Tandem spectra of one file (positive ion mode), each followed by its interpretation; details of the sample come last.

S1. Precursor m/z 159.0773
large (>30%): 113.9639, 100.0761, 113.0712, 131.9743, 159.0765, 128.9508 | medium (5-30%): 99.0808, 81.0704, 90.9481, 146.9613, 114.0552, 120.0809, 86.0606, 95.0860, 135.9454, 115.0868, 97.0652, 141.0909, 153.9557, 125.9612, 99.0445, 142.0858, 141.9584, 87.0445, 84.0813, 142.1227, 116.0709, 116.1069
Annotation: Tentative composition C6H11N2O3+. RT 32 s.

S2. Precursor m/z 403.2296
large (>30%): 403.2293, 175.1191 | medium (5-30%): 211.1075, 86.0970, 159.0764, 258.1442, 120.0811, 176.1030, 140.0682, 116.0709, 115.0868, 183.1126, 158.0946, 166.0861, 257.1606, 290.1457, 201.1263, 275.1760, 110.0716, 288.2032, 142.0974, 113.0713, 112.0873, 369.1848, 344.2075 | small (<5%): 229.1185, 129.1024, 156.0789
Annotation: Small ions: 159.0764 C6H11N2O3+, 142.0974 C6H12N3O+, 120.0811 C8H10N+, 116.0709 C5H10NO2+, 115.0868 C5H11N2O+, 113.0713 C5H9N2O+, 86.0970 C5H12N+. Formula candidates: C16H31N6O6+ (score 0.09, explains 95%). RT 34 s.

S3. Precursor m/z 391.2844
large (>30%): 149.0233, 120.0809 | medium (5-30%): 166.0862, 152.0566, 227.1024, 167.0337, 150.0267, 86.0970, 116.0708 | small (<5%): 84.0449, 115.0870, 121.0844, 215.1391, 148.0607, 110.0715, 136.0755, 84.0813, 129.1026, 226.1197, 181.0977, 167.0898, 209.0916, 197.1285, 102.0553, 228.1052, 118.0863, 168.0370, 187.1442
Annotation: Small ions: 120.0809 C8H10N+, 116.0708 C5H10NO2+, 86.0970 C5H12N+. RT 34 s.

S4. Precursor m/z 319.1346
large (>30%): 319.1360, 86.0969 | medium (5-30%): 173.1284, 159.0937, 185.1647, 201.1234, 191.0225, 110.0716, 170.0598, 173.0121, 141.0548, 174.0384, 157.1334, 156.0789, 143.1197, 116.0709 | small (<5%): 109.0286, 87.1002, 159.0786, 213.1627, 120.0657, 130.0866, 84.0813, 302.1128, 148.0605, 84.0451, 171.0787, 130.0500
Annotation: Small ions: 120.0657 C4H10NO3+, 116.0709 C5H10NO2+, 86.0969 C5H12N+, 84.0813 C5H10N+, 84.0451 C4H6NO+. RT 34 s.

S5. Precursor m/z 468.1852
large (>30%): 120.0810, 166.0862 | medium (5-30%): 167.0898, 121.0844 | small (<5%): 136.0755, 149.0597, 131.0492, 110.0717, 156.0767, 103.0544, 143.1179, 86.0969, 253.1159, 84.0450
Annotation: Small ions: 120.0810 C8H10N+. RT 35 s.

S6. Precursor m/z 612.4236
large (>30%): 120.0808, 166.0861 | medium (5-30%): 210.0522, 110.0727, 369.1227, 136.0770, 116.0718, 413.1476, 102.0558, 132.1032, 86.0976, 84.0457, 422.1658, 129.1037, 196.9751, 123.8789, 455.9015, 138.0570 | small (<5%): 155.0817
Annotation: Small ions: 120.0808 C8H10N+, 102.0558 C4H8NO2+. RT 35 s.

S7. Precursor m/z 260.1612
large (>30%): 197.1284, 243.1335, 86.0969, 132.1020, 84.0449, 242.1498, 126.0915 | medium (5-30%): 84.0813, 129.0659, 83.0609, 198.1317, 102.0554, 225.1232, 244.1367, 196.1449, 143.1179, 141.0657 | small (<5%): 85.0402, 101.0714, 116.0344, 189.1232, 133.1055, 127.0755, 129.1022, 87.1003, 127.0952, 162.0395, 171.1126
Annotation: Tentatively Gln-Leu, CC(C)CC(NC(=O)C(N)CCC(N)=O)C(=O)O or a related isomer (C11H21N3O4, [M+H]+). Class: Carboxylic acids and derivatives. Confidence 0.52. RT 38 s.
Structure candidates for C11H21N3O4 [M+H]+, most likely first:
  Gln-Leu, CC(C)CC(NC(=O)C(N)CCC(N)=O)C(=O)O, p=52%
  Gln-Ile, CCC(C)C(NC(=O)C(N)CCC(N)=O)C(=O)O, p=5%
  other, p=43%
Assigned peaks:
  m/z 83.0609 C4H7N2+
  m/z 84.0449 C4H6NO+
  m/z 84.0813 C5H10N+
  m/z 85.0402 C3H5N2O+
  m/z 86.0969 C5H12N+
  m/z 102.0554 C4H8NO2+
  m/z 126.0915 C7H12NO+
  m/z 129.0659 C5H9N2O2+
  m/z 132.1020 C6H14NO2+
  m/z 141.0657 C6H9N2O2+
  m/z 143.1179 C7H15N2O+
  m/z 196.1449 C10H18N3O+ (loss of CH2O2 + H2O)
  m/z 197.1284 C10H17N2O2+ (loss of CH5NO2)
  m/z 225.1232 C11H17N2O3+ (loss of H2O + NH3)
  m/z 242.1498 C11H20N3O3+ (loss of H2O)
  m/z 243.1335 C11H19N2O4+ (loss of NH3)

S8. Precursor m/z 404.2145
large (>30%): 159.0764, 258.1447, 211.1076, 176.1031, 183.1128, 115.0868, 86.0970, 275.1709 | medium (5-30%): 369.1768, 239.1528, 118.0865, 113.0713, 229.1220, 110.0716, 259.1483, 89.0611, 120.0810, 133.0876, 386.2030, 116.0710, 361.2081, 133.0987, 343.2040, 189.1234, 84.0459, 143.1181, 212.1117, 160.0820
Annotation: Tentatively CC(C)C(NC(=O)C(N)CCC(=O)O)C(=O)NC(CCCNC(N)=O)C(=O)O or a related isomer (C16H29N5O7, [M+H]+). Confidence 0.64. RT 39 s.
Structure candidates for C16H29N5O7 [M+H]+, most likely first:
  CC(C)C(NC(=O)C(N)CCC(=O)O)C(=O)NC(CCCNC(N)=O)C(=O)O, p=64%
  other, p=36%
Assigned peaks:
  m/z 86.0970 C5H12N+
  m/z 110.0716 C5H8N3+
  m/z 113.0713 C5H9N2O+
  m/z 115.0868 C5H11N2O+
  m/z 116.0710 C5H10NO2+
  m/z 118.0865 C5H12NO2+
  m/z 120.0810 C8H10N+
  m/z 143.1181 C7H15N2O+
  m/z 159.0764 C6H11N2O3+
  m/z 176.1031 C6H14N3O3+
  m/z 183.1128 C9H15N2O2+
  m/z 189.1234 C8H17N2O3+
  m/z 211.1076 C10H15N2O3+
  m/z 239.1528 C13H21NO3+•
  m/z 258.1447 C11H20N3O4+
  m/z 275.1709 C11H23N4O4+
  m/z 361.2081 C15H29N4O6+ (loss of HNCO)
  m/z 369.1768 C16H25N4O6+ (loss of H2O + NH3)
  m/z 386.2030 C16H28N5O6+ (loss of H2O)

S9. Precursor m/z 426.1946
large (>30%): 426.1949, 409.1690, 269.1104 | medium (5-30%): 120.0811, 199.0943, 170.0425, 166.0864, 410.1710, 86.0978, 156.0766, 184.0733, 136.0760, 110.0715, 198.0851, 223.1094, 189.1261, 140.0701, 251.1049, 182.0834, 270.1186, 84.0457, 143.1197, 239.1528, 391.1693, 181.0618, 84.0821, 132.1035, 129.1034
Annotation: Tentatively CC(C)C(NC(=O)C(N)CCC(=O)O)C(=O)NC(CCCNC(N)=O)C(=O)O or a related isomer (C16H29N5O7, [M+Na]+). Another ion of the same compound would help confirm this. Confidence 0.58. RT 41 s.
Assigned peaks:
  m/z 110.0715 C5H8N3+
  m/z 120.0811 C8H10N+
  m/z 129.1034 C6H13N2O+
  m/z 136.0760 C8H10NO+
  m/z 140.0701 C7H10NO2+
  m/z 156.0766 C6H10N3O2+
  m/z 166.0864 C9H12NO2+
  m/z 170.0425 C5H9NNaO4+
  m/z 182.0834 C12H10N2+•
  m/z 184.0733 C10H11NNaO+
  m/z 198.0851 C6H13N3NaO3+
  m/z 199.0943 C8H16NaO4+
  m/z 239.1528 C14H20N2Na+
  m/z 409.1690 C16H26N4NaO7+ (loss of NH3)
  m/z 426.1949 C16H29N5NaO7+ (precursor)

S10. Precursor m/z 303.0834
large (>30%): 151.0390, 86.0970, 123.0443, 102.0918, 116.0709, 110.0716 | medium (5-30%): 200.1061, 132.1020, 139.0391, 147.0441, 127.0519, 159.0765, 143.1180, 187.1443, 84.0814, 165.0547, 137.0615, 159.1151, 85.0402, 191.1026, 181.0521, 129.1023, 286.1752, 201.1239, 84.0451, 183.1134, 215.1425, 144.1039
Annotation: Mass differences fit C6H8O6 to 127.0519. Small ions: 159.0765 C6H11N2O3+, 116.0709 C5H10NO2+, 102.0918 C5H12NO+, 86.0970 C5H12N+, 85.0402 C3H5N2O+, 84.0814 C5H10N+, 84.0451 C4H6NO+. Formula candidates: C11H15N2O8+ (score 0.17, explains 74%). RT 41 s.

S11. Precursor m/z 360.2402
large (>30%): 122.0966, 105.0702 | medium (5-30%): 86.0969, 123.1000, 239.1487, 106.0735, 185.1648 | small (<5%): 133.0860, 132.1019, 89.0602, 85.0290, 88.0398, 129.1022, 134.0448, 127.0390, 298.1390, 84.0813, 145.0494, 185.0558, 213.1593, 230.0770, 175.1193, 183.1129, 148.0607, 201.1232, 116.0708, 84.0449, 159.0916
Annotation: Tentative composition C18H34NO6+. Confidence 0.78. RT 44 s.
Assigned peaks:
  m/z 89.0602 C4H9O2+
  m/z 105.0702 C8H9+
  m/z 133.0860 C6H13O3+
  m/z 239.1487 C10H23O6+

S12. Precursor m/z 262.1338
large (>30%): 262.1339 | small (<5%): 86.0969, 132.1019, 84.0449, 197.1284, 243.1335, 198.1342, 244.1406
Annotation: Small ions: 86.0969 C5H12N+, 84.0449 C4H6NO+. RT 49 s.

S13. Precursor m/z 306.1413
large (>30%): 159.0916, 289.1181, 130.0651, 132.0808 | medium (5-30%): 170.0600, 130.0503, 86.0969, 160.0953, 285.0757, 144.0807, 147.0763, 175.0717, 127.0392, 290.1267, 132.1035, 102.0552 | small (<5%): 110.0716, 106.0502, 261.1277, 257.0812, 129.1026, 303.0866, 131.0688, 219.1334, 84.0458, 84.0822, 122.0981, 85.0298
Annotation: Small ions: 147.0763 C5H11N2O3+, 132.0808 C9H10N+, 130.0503 C5H8NO3+, 102.0552 C4H8NO2+, 86.0969 C5H12N+. RT 49 s.

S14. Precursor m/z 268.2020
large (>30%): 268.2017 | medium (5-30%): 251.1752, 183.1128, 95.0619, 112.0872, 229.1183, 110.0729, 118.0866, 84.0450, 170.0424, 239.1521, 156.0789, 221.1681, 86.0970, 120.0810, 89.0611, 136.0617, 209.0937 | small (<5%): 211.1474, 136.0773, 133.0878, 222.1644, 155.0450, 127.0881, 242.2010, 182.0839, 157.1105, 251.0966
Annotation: C14H26N3O2+; most likely C14H25N3O2 as [M+H]+. No structure assigned. RT 49 s.

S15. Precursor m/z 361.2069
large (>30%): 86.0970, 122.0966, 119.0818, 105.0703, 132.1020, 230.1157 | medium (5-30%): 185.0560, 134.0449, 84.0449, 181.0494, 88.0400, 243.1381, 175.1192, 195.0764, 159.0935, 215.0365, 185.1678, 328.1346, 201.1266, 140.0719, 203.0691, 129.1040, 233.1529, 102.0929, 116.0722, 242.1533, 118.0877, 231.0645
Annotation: C15H29N4O6+; most likely C15H28N4O6 as [M+H]+. No structure assigned. This scan alone may not settle the call. Confidence 0.89. RT 52 s.
Assigned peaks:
  m/z 84.0449 C4H6NO+
  m/z 86.0970 C5H12N+
  m/z 88.0400 C3H6NO2+
  m/z 105.0703 C8H9+
  m/z 119.0818 C4H11N2O2+
  m/z 122.0966 C8H12N+
  m/z 132.1020 C6H14NO2+
  m/z 134.0449 C4H8NO4+
  m/z 175.1192 C6H15N4O2+
  m/z 181.0494 C9H9O4+
  m/z 185.0560 C7H9N2O4+
  m/z 195.0764 C9H11N2O3+
  m/z 243.1381 C14H17N3O+•

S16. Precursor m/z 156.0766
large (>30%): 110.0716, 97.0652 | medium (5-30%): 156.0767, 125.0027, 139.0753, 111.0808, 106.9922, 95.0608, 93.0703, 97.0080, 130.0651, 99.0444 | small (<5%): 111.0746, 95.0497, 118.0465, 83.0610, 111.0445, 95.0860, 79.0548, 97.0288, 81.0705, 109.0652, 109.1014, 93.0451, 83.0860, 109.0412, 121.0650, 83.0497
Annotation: [M+H]+ of C6H9N3O2, probably histidine, NC(Cc1c[nH]cn1)C(=O)O. Class: Carboxylic acids and derivatives. Confidence 0.76. RT 57 s.
Structure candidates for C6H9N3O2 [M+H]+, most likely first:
  histidine, NC(Cc1c[nH]cn1)C(=O)O, p=76%
  2-(2-amino-1H-imidazol-5-yl)propanoic acid, CC(C(=O)O)c1cnc(N)[nH]1, p=4%
  other, p=20%
Assigned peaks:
  m/z 83.0610 C4H7N2+ (piece *Cc1c[nH]cn1)
  m/z 95.0608 C5H7N2+ (loss of CH3NO2)
  m/z 99.0444 C5H7O2+ (loss of CH3N3)
  m/z 110.0716 C5H8N3+ histidine immonium
  m/z 156.0767 C6H10N3O2+ (precursor)

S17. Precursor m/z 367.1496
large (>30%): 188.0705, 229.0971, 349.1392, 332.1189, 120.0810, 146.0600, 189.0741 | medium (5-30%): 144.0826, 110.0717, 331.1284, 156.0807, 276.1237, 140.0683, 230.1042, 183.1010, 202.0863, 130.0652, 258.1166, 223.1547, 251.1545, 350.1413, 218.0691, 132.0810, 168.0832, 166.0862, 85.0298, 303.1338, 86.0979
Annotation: [M+H]+ of C17H22N2O7; probably 1-beta-D-Glucopyranosyl-L-tryptophan, NC(Cc1cn(C2OC(CO)C(O)C(O)C2O)c2ccccc12)C(=O)O or a near isomer. Confidence 0.82. RT 58 s.
Structure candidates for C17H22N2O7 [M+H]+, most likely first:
  Tryptophan 2-C-mannoside, NC(Cc1c(C2OC(CO)C(O)C(O)C2O)[nH]c2ccccc12)C(=O)O, p=30%
  1-beta-D-Glucopyranosyl-L-tryptophan, NC(Cc1cn(C2OC(CO)C(O)C(O)C2O)c2ccccc12)C(=O)O, p=22%
  O=C(O)C1Cc2c([nH]c3ccccc23)C(C(O)C(O)C(O)C(O)CO)N1, p=3%
  other, p=45%
Assigned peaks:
  m/z 120.0810 C8H10N+
  m/z 130.0652 C9H8N+
  m/z 132.0810 C9H10N+
  m/z 146.0600 C9H8NO+
  m/z 156.0807 C11H10N+
  m/z 166.0862 C9H12NO2+
  m/z 183.1010 C10H15O3+
  m/z 188.0705 C11H10NO2+
  m/z 202.0863 C12H12NO2+
  m/z 218.0691 C11H10N2O3+•
  m/z 229.0971 C13H13N2O2+
  m/z 230.1042 C13H14N2O2+•
  m/z 276.1237 C15H18NO4+ (loss of C2H5NO3)
  m/z 303.1338 C16H19N2O4+ (loss of CH2O2 + H2O)
  m/z 331.1284 C17H19N2O5+ (loss of 2 H2O)
  m/z 349.1392 C17H21N2O6+ (loss of H2O)

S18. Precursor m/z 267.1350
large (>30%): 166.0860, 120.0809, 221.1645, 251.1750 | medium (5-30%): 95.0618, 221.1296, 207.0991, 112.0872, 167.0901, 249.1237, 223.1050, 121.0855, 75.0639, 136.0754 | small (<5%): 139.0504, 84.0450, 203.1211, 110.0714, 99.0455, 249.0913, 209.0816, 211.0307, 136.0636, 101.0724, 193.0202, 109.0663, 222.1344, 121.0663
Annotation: Mass differences fit CH2O2 to 221.1296. Small ions: 120.0809 C8H10N+. RT 67 s.

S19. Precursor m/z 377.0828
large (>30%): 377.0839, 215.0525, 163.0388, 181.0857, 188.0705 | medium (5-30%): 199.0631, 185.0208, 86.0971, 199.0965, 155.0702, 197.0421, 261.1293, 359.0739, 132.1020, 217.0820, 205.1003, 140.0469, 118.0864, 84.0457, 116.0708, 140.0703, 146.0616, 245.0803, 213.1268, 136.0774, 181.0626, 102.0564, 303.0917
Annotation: Mass differences fit H2O to 359.0739. Small ions: 118.0864 C5H12NO2+, 116.0708 C5H10NO2+, 86.0971 C5H12N+. Formula candidates: C14H21N2O6S2+ (score 0.45, explains 92%). RT 67 s.

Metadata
Listed for the study as a whole: Homo sapiens, environmental samples
Acquired on: Orbitrap (Q-Exactive)
Study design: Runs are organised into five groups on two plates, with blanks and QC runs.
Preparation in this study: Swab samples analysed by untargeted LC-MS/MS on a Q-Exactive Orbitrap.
Sample: material: swab
Repository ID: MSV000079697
